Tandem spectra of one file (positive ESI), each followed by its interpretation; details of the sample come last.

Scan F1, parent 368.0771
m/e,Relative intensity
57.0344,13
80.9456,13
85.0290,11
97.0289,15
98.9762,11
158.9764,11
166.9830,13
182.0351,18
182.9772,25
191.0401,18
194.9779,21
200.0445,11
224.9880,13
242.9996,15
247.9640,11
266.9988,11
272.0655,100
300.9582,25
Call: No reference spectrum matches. No confident formula. By mass alone: 97.0289 C5H5O2+, 85.0290 C4H5O2+, 57.0344 C3H5O+. The spectrum may be mixed. Retention 98 s. Energy setting: 40.

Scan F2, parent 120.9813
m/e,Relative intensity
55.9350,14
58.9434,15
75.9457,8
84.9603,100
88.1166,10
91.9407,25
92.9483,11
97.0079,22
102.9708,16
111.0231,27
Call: Likely inorganic or metal-containing ion. (p = 0.80) The spectrum may be mixed. Retention 102 s. Energy setting: 40.

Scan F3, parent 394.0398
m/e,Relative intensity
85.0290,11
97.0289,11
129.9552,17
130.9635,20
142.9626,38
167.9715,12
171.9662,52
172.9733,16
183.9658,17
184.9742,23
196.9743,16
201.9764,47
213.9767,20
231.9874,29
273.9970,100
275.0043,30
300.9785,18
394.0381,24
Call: Likely inorganic or metal-containing ion. (p = 0.80). Retention 101 s. Energy setting: 40.

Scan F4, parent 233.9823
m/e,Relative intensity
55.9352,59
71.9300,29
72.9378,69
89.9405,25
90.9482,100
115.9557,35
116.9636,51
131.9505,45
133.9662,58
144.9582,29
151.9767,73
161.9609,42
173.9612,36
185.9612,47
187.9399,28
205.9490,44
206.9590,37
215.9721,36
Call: Likely inorganic or metal-containing ion. (p = 0.80) The spectrum may be mixed. Retention 103 s. Energy setting: 40.

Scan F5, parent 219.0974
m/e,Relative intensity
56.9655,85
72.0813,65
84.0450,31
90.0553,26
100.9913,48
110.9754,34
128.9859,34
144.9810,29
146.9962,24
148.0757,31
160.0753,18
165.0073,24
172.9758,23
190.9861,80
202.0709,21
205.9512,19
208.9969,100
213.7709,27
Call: Best ion formula, uncertain: C8H15N2O5+. This spectrum alone may not be enough to confirm it. The spectrum may be mixed. Retention 100 s. Energy setting: 40.

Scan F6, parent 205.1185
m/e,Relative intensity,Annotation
55.9351,3,
56.9655,3,
58.0658,100,C3H8N+
72.9377,3,
74.0242,3,
82.0657,13,C5H8N+
90.9480,3,
108.0809,3,
124.0756,5,C7H10NO+ (loss of CH7NO3)
128.0707,4,C6H10NO2+ (loss of C2H7NO2)
141.1023,9,C7H13N2O+ (loss of CH2O2 + H2O)
142.0861,3,
145.9670,3,
146.0603,3,
176.9954,4,
177.9566,7,
187.1080,12,C8H15N2O3+ (loss of H2O)
191.9720,6,
Call: Likely formula C8H16N2O4 ([M+H]+, ion C8H17N2O4+). Class: Carboxylic acids and derivatives. (p = 0.83) The spectrum may be mixed. Retention 99 s. Energy setting: 40.

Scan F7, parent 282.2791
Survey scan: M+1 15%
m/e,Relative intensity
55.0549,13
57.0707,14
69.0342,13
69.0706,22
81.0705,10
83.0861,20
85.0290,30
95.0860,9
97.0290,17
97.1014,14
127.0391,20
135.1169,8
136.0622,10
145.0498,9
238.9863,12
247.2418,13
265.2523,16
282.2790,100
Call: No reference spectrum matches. No confident formula. Losses from the precursor: NH3 to 265.2523, H2O + NH3 to 247.2418. By mass alone: 97.1014 C7H13+, 95.0860 C7H11+, 83.0861 C6H11+, 81.0705 C6H9+, 69.0706 C5H9+, 69.0342 C4H5O+, 57.0707 C4H9+, 55.0549 C4H7+. Retention 99 s. Energy setting: 40.

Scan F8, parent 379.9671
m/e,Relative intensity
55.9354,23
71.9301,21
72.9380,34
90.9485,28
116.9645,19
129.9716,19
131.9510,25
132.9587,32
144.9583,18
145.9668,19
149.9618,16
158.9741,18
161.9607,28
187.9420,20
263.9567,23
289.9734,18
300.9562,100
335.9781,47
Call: Likely inorganic or metal-containing ion. (p = 0.80). Retention 101 s. Energy setting: 40.

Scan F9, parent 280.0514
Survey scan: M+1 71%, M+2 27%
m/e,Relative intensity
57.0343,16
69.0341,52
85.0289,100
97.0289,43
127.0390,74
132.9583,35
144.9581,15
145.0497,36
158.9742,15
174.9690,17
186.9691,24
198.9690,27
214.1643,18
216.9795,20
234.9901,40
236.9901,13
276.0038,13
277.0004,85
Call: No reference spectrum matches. No confident formula. By mass alone: 69.0341 C4H5O+, 57.0343 C3H5O+. Retention 101 s. Energy setting: 40.

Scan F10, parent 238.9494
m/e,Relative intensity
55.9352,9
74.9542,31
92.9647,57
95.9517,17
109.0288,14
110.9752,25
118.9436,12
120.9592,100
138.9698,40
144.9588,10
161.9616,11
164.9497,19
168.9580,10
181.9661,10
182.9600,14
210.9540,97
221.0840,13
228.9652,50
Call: Likely inorganic or metal-containing ion. (p = 0.80). Retention 102 s. Energy setting: 40.

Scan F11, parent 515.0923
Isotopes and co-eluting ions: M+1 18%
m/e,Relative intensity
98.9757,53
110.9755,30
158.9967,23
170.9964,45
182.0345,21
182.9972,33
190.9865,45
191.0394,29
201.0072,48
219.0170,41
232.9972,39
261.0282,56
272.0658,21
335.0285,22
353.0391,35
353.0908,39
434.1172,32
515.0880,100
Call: Likely metal adduct ion. (p = 0.57). Retention 101 s. Energy setting: 40.

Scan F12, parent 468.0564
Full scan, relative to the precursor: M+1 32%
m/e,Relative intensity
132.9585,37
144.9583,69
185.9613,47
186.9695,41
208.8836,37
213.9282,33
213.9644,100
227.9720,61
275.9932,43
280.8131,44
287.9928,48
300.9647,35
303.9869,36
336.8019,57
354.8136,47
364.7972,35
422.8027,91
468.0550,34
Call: Likely inorganic or metal-containing ion. (p = 0.80). Retention 99 s. Energy setting: 40.

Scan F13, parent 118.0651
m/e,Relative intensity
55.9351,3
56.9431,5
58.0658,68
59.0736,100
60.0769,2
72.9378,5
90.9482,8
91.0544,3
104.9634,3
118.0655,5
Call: Ion formula C8H8N+; adduct and structure open. The spectrum may be mixed. Retention 98 s. Energy setting: 40.

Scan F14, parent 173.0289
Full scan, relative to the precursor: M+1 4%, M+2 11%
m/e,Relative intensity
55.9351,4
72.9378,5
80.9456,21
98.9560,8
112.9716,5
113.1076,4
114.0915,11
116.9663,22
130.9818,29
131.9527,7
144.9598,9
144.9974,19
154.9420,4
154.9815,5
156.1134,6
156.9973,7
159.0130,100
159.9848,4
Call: Likely magnesium adduct ion: MgC4H6N4ONa+. (p = 0.83). Retention 99 s. Energy setting: 40.

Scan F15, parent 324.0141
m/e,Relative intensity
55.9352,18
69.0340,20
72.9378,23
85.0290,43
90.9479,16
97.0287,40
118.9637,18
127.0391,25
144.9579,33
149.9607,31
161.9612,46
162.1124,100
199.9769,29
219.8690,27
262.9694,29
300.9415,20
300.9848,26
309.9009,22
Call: Likely inorganic or metal-containing ion. (p = 0.80) The spectrum may be mixed. Retention 102 s. Energy setting: 40.

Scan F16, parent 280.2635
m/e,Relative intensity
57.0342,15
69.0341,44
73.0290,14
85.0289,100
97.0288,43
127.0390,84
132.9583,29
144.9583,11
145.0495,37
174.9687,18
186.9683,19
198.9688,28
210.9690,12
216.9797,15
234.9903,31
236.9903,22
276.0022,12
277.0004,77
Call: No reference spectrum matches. No confident formula. By mass alone: 73.0290 C3H5O2+, 69.0341 C4H5O+, 57.0342 C3H5O+. The spectrum may be mixed. Retention 103 s. Energy setting: 40.

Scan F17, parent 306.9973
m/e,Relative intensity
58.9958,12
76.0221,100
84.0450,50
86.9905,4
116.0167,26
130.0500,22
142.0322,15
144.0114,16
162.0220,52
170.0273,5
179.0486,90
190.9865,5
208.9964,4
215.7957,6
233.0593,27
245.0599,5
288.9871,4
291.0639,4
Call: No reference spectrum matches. No confident formula. By mass alone: 84.0450 C4H6NO+. The spectrum may be mixed. Retention 103 s. Energy setting: 40.

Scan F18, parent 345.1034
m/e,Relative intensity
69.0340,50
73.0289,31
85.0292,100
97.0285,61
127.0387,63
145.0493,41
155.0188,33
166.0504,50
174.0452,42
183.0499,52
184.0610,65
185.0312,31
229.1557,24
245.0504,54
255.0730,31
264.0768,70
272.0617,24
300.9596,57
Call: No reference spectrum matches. No confident formula. Losses from the precursor: C6H10O5 to 183.0499. By mass alone: 85.0292 C4H5O2+, 73.0289 C3H5O2+, 69.0340 C4H5O+. Retention 100 s. Energy setting: 40.

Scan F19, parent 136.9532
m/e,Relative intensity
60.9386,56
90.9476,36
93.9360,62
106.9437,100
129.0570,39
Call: Likely inorganic or metal-containing ion. (p = 0.80) The spectrum may be mixed. Retention 100 s. Energy setting: 40.

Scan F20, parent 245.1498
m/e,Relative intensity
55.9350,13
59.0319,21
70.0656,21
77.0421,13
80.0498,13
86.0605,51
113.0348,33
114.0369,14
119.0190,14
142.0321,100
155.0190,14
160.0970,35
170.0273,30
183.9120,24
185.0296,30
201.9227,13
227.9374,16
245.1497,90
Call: Best ion formula, uncertain: C11H21N2O4+. This spectrum alone may not be enough to confirm it. Some main peaks are unassigned, so the spectrum may be mixed. The spectrum may be mixed. Retention 103 s. Energy setting: 40.

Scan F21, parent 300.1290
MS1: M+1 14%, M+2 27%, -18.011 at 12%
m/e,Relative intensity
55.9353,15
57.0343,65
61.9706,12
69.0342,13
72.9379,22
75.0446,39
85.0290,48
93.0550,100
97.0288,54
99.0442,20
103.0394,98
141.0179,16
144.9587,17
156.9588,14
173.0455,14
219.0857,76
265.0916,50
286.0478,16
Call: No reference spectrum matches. No confident formula. Losses from the precursor: H2O + NH3 to 265.0916. By mass alone: 103.0394 C4H7O3+, 97.0288 C5H5O2+, 93.0550 C3H9O3+, 85.0290 C4H5O2+, 75.0446 C3H7O2+, 69.0342 C4H5O+, 57.0343 C3H5O+. Retention 101 s. Energy setting: 40.

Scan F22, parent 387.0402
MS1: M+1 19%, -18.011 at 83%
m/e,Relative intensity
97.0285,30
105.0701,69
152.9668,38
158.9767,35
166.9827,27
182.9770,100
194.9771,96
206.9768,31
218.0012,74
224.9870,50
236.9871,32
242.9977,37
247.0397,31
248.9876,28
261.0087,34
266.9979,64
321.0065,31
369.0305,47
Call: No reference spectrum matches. No confident formula. Losses from the precursor: H2O to 369.0305, C6H10O5 to 224.9870, C6H12O6 to 206.9768. By mass alone: 105.0701 C8H9+. Retention 98 s. Energy setting: 40.

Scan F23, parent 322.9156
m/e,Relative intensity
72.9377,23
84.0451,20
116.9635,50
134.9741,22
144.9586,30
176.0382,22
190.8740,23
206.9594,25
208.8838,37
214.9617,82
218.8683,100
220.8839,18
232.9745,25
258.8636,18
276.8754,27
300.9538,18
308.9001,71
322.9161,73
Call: Likely inorganic or metal-containing ion. (p = 0.80) The spectrum may be mixed. Retention 98 s. Energy setting: 40.

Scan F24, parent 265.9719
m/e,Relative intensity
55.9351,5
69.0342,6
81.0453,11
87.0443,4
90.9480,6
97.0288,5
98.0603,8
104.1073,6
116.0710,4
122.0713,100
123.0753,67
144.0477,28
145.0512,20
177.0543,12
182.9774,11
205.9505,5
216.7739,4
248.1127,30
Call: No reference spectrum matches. No confident formula. The spectrum may be mixed. Retention 100 s. Energy setting: 40.

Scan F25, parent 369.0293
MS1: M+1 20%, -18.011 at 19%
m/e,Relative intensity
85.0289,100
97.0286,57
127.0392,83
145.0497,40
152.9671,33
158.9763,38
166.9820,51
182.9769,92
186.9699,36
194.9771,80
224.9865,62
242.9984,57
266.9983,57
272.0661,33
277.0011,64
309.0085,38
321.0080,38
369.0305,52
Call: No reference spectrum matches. No confident formula. Losses from the precursor: C2H4O2 to 309.0085. By mass alone: 85.0289 C4H5O2+. Retention 98 s. Energy setting: 40.

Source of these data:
Sample origin: Triticum aestivum
Acquired on: Thermo Q Exactive HF-X Orbitrap
Sample: method: positive polarity, C18; extract: 80% methanol; strain: Zhengmai 7698; material: grain; chromatography: Reversed phase; Thermo Hypersil GOLD C18 (100 x 2.1mm, 1.9um); sample source: wheat grains
Project: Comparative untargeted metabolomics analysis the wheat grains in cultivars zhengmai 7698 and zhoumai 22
